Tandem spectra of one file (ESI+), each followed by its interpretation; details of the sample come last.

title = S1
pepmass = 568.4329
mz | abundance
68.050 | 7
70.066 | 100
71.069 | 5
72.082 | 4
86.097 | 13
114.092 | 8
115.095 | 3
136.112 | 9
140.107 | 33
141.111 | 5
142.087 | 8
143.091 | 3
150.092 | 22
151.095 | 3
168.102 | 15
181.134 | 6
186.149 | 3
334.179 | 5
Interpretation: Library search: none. Candidate ion formulas, none certain: C31H58N3O6+, score 0.33. Fragments with one fitting formula: 136.112 C9H14N+, 86.097 C5H12N+, 70.066 C4H8N+, 68.050 C4H6N+. Often a marker: 70.066 (proline immonium); isomers are possible. RT 8.3 min.

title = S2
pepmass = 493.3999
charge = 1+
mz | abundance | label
57.071 | 10 | C4H9+
60.081 | 8 | C3H10N+
67.055 | 11 | C5H7+
70.066 | 55 | C4H8N+
71.050 | 36 | C4H7O+
81.071 | 8 | C6H9+
88.040 | 26 | C3H6NO2+
95.086 | 9 | C7H11+
105.070 | 7 | C8H9+
113.060 | 8 | C6H9O2+
128.072 | 10 | C6H10NO2+
130.087 | 40 | C6H12NO2+
172.098 | 10 | C8H14NO3+
353.325 | 8 | 
421.292 | 8 | 
434.328 | 20 | C26H44NO4+
473.397 | 8 | 
493.401 | 100 | C29H53N2O4+ (precursor)
Interpretation: Ion formula probably C29H53N2O4+. Confidence 0.81. RT 9.3 min.

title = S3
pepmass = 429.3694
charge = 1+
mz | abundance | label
55.055 | 3 | C4H7+
57.071 | 2 | C4H9+
60.081 | 10 | C3H10N+
69.070 | 3 | C5H9+
70.066 | 33 | C4H8N+
71.050 | 14 | C4H7O+
74.024 | 7 | C2H4NO2+
83.086 | 3 | C6H11+
88.076 | 4 | C4H10NO+
91.865 | 1 | 
97.102 | 2 | 
112.076 | 5 | C6H10NO+
114.055 | 2 | C5H8NO2+
116.071 | 41 | C5H10NO2+
158.082 | 11 | C7H12NO3+
352.286 | 9 | C21H38NO3+
370.296 | 15 | C21H40NO4+
429.370 | 100 | C24H49N2O4+ (precursor)
Interpretation: Ion formula probably C24H49N2O4+. Confidence 0.70. RT 9.0 min.

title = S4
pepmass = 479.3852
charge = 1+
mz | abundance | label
60.081 | 22 | C3H10N+
67.055 | 11 | C5H7+
70.066 | 66 | C4H8N+
71.050 | 25 | C4H7O+
74.024 | 14 | C2H4NO2+
79.055 | 6 | C6H7+
81.070 | 9 | C6H9+
88.076 | 9 | C4H10NO+
91.054 | 6 | C7H7+
93.070 | 8 | C7H9+
95.086 | 8 | C7H11+
105.070 | 4 | C8H9+
107.086 | 5 | C8H11+
112.076 | 10 | C6H10NO+
116.071 | 67 | C5H10NO2+
158.082 | 19 | C7H12NO3+
420.312 | 14 | C25H42NO4+
479.386 | 100 | C28H51N2O4+ (precursor)
Interpretation: Ion formula probably C28H51N2O4+. Confidence 0.79. RT 9.1 min.

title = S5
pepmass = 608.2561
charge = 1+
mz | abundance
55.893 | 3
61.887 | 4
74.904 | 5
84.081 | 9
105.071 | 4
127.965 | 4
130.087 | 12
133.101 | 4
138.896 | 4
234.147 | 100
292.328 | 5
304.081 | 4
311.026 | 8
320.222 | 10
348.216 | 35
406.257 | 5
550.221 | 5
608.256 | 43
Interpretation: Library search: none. Candidate ion formulas, none certain: C26H42NO15+, score 0.60. Assuming C26H42NO15+: assigned ions: 320.222 C19H30NO3+, 311.026 C9H11O12+, 304.081 C15H14NO6+, 133.101 C10H13+. RT 9.3 min.

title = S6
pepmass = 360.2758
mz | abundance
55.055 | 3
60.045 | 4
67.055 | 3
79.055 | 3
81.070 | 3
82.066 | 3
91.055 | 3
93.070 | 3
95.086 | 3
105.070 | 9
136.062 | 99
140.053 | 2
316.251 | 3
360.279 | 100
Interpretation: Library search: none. No confident formula. Fragments with one fitting formula: 105.070 C8H9+. RT 9.2 min.

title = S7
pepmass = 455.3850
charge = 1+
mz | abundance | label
55.055 | 4 | C4H7+
60.081 | 14 | C3H10N+
67.055 | 4 | C5H7+
69.070 | 3 | C5H9+
70.066 | 40 | C4H8N+
71.050 | 17 | C4H7O+
74.024 | 8 | C2H4NO2+
81.070 | 5 | C6H9+
83.086 | 3 | C6H11+
88.076 | 5 | C4H10NO+
95.086 | 5 | C7H11+
109.101 | 3 | C8H13+
112.076 | 7 | C6H10NO+
116.071 | 47 | C5H10NO2+
158.082 | 14 | C7H12NO3+
378.302 | 6 | C23H40NO3+
396.312 | 15 | C23H42NO4+
455.386 | 100 | C26H51N2O4+ (precursor)
Interpretation: Ion formula probably C26H51N2O4+. Confidence 0.74. RT 9.2 min.

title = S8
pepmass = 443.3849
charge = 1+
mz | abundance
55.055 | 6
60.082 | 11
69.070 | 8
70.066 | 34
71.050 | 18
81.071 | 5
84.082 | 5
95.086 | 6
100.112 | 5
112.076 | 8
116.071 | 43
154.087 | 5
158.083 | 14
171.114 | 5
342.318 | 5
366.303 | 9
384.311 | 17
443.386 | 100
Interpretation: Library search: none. Candidate ion formulas, none certain: C25H51N2O4+, score 0.61. If right, neutral C25H50N2O4, [M+H]+. Assuming C25H51N2O4+: peaks explained: 384.311 C22H42NO4+, 366.303 C22H40NO3+, 342.318 C24H40N+, 154.087 C8H12NO2+, 116.071 C5H10NO2+, 112.076 C6H10NO+, 100.112 C6H14N+, 95.086 C7H11+, 84.082 C5H10N+, 81.071 C6H9+, 71.050 C4H7O+, 70.066 C4H8N+, 69.070 C5H9+, 60.082 C3H10N+, 55.055 C4H7+. Mass differences fit C3H9N to 384.311. RT 9.2 min.

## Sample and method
Species: Cyanobacteria
Acquired on: Q Exactive
Extract: crude extract
Dataset: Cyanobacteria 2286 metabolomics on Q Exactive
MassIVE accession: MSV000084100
